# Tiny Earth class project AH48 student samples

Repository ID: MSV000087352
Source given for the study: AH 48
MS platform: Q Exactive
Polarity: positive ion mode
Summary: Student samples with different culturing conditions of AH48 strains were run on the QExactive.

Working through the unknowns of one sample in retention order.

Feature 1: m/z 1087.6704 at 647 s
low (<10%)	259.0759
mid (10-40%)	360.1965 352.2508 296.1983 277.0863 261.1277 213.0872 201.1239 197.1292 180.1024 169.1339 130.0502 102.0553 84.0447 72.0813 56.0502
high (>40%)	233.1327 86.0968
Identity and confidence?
Ion formula probably C52H95N8O14S+. This ion alone may not settle the call.
Annotated peaks: 296.1983 C15H26N3O3+; 213.0872 C9H13N2O4+; 201.1239 C9H17N2O3+; 169.1339 C9H17N2O+; 130.0502 C5H8NO3+; 102.0553 C4H8NO2+; 86.0968 C5H12N+; 84.0447 C4H6NO+; 72.0813 C4H10N+; 56.0502 C3H6N+

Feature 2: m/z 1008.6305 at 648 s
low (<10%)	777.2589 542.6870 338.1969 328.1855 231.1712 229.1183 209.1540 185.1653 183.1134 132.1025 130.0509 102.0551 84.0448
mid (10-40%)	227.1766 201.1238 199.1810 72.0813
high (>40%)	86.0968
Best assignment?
Low-mass fragments fit 102.0551 C4H8NO2+, 86.0968 C5H12N+, 84.0448 C4H6NO+, 72.0813 C4H10N+. Often a marker: 86.0968 (leucine or isoleucine immonium); isomers are possible.

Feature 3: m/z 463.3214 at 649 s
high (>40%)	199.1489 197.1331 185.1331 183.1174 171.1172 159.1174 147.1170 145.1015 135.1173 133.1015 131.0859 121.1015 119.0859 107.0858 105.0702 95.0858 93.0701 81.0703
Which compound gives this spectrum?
Ion formula probably C31H43O3+.
Annotated peaks: 199.1489 C15H19+; 197.1331 C15H17+; 185.1331 C14H17+; 183.1174 C14H15+; 171.1172 C13H15+; 159.1174 C12H15+; 147.1170 C11H15+; 145.1015 C11H13+; 135.1173 C10H15+; 133.1015 C10H13+; 131.0859 C10H11+; 121.1015 C9H13+; 119.0859 C9H11+; 107.0858 C8H11+; 105.0702 C8H9+; 95.0858 C7H11+; 93.0701 C7H9+; 81.0703 C6H9+

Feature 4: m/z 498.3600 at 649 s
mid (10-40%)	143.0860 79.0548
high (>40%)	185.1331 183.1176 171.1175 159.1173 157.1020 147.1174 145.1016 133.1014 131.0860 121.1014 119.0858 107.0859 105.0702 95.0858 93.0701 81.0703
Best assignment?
Likely formula C31H44O4 ([M+NH4]+, ion C31H48NO4+).
Annotated peaks: 185.1331 C14H17+; 183.1176 C14H15+; 171.1175 C13H15+; 159.1173 C12H15+; 157.1020 C12H13+; 147.1174 C11H15+; 145.1016 C11H13+; 143.0860 C11H11+; 133.1014 C10H13+; 131.0860 C10H11+; 121.1014 C9H13+; 119.0858 C9H11+; 107.0859 C8H11+; 105.0702 C8H9+; 95.0858 C7H11+; 93.0701 C7H9+; 81.0703 C6H9+; 79.0548 C6H7+

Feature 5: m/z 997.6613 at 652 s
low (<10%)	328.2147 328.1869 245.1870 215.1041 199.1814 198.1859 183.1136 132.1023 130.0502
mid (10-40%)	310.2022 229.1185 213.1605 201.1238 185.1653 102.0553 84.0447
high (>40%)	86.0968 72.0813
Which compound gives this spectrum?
Ion formula probably C50H90N7O13+. What was isolated is the M+1 isotope of that ion.

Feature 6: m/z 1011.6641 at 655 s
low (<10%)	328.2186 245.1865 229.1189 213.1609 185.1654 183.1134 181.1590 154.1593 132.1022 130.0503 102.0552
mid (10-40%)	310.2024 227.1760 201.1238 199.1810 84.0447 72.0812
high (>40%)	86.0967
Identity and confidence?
Low-mass fragments fit 130.0503 C5H8NO3+, 102.0552 C4H8NO2+, 86.0967 C5H12N+, 84.0447 C4H6NO+, 72.0812 C4H10N+. Often a marker: 86.0967 (leucine or isoleucine immonium), 84.0447 (glutamate or glutamine fragment); isomers are possible.

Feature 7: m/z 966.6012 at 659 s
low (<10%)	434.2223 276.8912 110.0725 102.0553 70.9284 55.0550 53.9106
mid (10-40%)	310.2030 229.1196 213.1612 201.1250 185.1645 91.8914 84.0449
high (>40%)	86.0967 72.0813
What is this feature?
Low-mass fragments fit 102.0553 C4H8NO2+, 86.0967 C5H12N+, 84.0449 C4H6NO+, 72.0813 C4H10N+, 55.0550 C4H7+. Often a marker: 86.0967 (leucine or isoleucine immonium); isomers are possible.

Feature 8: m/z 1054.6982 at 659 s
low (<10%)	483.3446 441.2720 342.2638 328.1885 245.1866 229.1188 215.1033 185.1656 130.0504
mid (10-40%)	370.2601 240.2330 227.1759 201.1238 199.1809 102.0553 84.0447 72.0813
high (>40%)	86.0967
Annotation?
[M+H]+ of C53H95N7O14; a weak lead is CCC(C)CCCCCCCCC(O)CC(=O)NC(CCC(=O)O)C(=O)NC(CC(C)C)C(=O)NC(CC(C)C)C(=O)NC(C(=O)NC(CC(=O)O)C(=O)NC(CC(C)C)C(=O)NC(CC(C)C)C(=O)O)C(C)C or something close to it. Class: Carboxylic acids and derivatives.
Annotated peaks: 342.2638 C19H36NO4+; 245.1866 C12H25N2O3+; 240.2330 C15H30NO+; 229.1188 C10H17N2O4+; 227.1759 C12H23N2O2+; 201.1238 C9H17N2O3+; 199.1809 C11H23N2O+; 185.1656 C10H21N2O+; 102.0553 C4H8NO2+; 86.0967 C5H12N+; 84.0447 C4H6NO+; 72.0813 C4H10N+
Ranked candidates for C53H95N7O14 [M+H]+: CCC(C)CCCCCCCCC(O)CC(=O)NC(CCC(=O)O)C(=O)NC(CC(C)C)C(=O)NC(CC(C)C)C(=O)NC(C(=O)NC(CC(=O)O)C(=O)NC(CC(C)C)C(=O)NC(CC(C)C)C(=O)O)C(C)C: 19%; CC(C)CCCCCCCCCC(O)CC(=O)NC(CCC(=O)O)C(=O)NC(CC(C)C)C(=O)NC(CC(C)C)C(=O)NC(C(=O)NC(CC(=O)O)C(=O)NC(CC(C)C)C(=O)NC(CC(C)C)C(=O)O)C(C)C: 12%; Gageostatin B, CCC(C)CC(C)CCCCCC(O)CC(=O)NC(CCC(=O)O)C(=O)NC(CC(C)C)C(=O)NC(CC(C)C)C(=O)NC(C(=O)NC(CC(=O)O)C(=O)NC(CC(C)C)C(=O)NC(CC(C)C)C(=O)O)C(C)C: 5%; other: 64%

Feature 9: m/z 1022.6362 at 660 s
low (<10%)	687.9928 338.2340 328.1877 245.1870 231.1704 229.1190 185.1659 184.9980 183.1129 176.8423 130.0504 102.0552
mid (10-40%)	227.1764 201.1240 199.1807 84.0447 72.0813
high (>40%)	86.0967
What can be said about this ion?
Ion formula probably C51H88N7O14+.
Annotated peaks: 229.1190 C10H17N2O4+; 227.1764 C12H23N2O2+; 201.1240 C9H17N2O3+; 199.1807 C11H23N2O+; 185.1659 C10H21N2O+; 102.0552 C4H8NO2+; 86.0967 C5H12N+; 84.0447 C4H6NO+; 72.0813 C4H10N+

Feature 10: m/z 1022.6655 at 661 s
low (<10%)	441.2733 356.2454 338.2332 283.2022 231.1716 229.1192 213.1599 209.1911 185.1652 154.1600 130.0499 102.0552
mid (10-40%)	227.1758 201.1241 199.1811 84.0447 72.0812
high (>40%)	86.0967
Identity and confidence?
Low-mass fragments fit 102.0552 C4H8NO2+, 86.0967 C5H12N+, 84.0447 C4H6NO+, 72.0812 C4H10N+. Often a marker: 86.0967 (leucine or isoleucine immonium), 84.0447 (glutamate or glutamine fragment); isomers are possible.

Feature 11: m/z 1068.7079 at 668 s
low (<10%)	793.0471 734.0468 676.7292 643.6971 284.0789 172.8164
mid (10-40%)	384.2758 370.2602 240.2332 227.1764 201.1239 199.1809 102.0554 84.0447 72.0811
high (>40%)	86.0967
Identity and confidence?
Low-mass fragments fit 102.0554 C4H8NO2+, 86.0967 C5H12N+, 84.0447 C4H6NO+, 72.0811 C4H10N+. Often a marker: 86.0967 (leucine or isoleucine immonium), 84.0447 (glutamate or glutamine fragment); isomers are possible.

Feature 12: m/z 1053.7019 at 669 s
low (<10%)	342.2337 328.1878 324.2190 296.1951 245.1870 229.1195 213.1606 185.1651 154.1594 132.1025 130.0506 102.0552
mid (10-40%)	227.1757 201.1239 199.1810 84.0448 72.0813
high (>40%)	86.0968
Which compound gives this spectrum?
Low-mass fragments fit 132.1025 C6H14NO2+, 130.0506 C5H8NO3+, 102.0552 C4H8NO2+, 86.0968 C5H12N+, 84.0448 C4H6NO+, 72.0813 C4H10N+. Often a marker: 86.0968 (leucine or isoleucine immonium), 84.0448 (glutamate or glutamine fragment); isomers are possible.

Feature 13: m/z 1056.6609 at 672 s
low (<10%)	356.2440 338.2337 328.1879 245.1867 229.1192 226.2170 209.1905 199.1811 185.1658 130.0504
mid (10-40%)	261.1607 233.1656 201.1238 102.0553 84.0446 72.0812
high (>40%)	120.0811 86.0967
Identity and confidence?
Low-mass fragments fit 130.0504 C5H8NO3+, 120.0811 C8H10N+, 102.0553 C4H8NO2+, 86.0967 C5H12N+, 84.0446 C4H6NO+, 72.0812 C4H10N+. Often a marker: 120.0811 (phenylalanine immonium), 86.0967 (leucine or isoleucine immonium), 84.0446 (glutamate or glutamine fragment); isomers are possible.

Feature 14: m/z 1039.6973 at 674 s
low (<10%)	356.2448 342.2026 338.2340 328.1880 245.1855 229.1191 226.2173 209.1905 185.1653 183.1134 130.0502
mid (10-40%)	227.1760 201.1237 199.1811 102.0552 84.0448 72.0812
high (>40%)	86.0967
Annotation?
Low-mass fragments fit 130.0502 C5H8NO3+, 102.0552 C4H8NO2+, 86.0967 C5H12N+, 84.0448 C4H6NO+, 72.0812 C4H10N+. Often a marker: 86.0967 (leucine or isoleucine immonium); isomers are possible.
